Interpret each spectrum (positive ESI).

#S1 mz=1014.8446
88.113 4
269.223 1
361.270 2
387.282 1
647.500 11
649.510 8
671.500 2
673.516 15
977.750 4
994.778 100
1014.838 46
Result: Best ion formula, uncertain: C66H112NO6+. A better scan would help confirm this. Some main peaks are unassigned, so the spectrum may be mixed. Elutes at 10.1 min.

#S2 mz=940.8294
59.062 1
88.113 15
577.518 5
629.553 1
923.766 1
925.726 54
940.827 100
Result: Best ion formula, uncertain: C60H110NO6+. A better scan would help confirm this. Elutes at 10.1 min.

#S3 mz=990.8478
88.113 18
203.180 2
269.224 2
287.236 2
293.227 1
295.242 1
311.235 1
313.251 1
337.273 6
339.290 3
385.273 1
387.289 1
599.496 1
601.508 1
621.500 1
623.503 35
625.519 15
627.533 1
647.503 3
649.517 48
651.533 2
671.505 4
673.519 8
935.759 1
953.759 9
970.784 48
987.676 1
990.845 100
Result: Best ion formula, uncertain: C64H112NO6+. Estimated probability 0.61. Elutes at 10.1 min.
Peak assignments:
- 990.845 precursor
- 649.517 C43H69O4+
- 647.503 C43H67O4+
- 625.519 C41H69O4+
- 623.503 C41H67O4+
- 339.290 C21H39O3+
- 337.273 C21H37O3+

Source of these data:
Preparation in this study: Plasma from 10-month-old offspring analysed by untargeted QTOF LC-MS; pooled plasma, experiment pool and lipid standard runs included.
Run details: run type: pooled QC
Dataset: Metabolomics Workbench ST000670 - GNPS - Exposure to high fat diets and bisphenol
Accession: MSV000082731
